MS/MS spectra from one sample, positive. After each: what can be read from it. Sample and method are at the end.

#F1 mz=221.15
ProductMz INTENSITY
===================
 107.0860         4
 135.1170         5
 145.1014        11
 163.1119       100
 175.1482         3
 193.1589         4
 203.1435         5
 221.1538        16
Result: No confident formula. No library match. Elutes at 310 s.

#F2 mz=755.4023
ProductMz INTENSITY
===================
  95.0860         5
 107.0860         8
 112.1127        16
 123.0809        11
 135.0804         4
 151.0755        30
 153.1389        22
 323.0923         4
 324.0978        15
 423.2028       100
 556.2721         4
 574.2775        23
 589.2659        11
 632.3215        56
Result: Low-mass fragments fit 153.1389 C9H17N2+, 112.1127 C7H14N+, 107.0860 C8H11+. No confident formula. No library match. Elutes at 316 s.

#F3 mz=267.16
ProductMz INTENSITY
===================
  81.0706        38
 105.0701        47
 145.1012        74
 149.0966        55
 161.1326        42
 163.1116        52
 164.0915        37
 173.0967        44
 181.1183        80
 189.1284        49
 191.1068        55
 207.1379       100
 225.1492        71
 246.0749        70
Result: Low-mass fragments fit 161.1326 C12H17+, 145.1012 C11H13+, 105.0701 C8H9+, 81.0706 C6H9+. No confident formula. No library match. Elutes at 311 s.

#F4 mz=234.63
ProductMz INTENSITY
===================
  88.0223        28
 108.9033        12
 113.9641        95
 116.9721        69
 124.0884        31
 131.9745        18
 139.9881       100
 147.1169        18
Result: Reads as inorganic or metal-containing ion. Estimated probability 0.80. Elutes at 318 s.

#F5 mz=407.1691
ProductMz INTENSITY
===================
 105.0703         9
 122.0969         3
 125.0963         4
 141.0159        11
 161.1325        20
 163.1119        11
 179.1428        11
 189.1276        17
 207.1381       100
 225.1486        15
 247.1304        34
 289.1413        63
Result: Low-mass fragments fit 161.1325 C12H17+, 105.0703 C8H9+. No confident formula. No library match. Elutes at 310 s.

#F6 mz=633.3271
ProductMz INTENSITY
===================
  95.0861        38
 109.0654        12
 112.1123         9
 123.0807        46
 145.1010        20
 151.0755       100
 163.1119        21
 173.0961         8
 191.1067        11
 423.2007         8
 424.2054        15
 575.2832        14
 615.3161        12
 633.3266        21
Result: Low-mass fragments fit 145.1010 C11H13+, 112.1123 C7H14N+, 109.0654 C7H9O+, 95.0861 C7H11+. No confident formula. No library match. Elutes at 315 s.

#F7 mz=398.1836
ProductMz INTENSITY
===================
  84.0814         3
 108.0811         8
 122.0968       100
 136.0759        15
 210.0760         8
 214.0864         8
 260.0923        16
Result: Low-mass fragments fit 122.0968 C8H12N+, 108.0811 C7H10N+. No confident formula. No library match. Elutes at 288 s.

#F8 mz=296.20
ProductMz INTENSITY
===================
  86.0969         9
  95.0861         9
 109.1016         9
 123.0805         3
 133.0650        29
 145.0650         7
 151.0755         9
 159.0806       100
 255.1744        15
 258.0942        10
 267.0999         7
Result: Low-mass fragments fit 109.1016 C8H13+, 95.0861 C7H11+, 86.0969 C5H12N+. No confident formula. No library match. Elutes at 316 s.

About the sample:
Instrument: Q Exactive
Preparation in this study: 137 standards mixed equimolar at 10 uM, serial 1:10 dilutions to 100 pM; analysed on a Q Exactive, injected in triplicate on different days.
Method: Q Exactive
Dose: 1 uM
Material: mixture of 137 standard compounds
Run type: standard
Dataset: 137 Standarts QE No Background
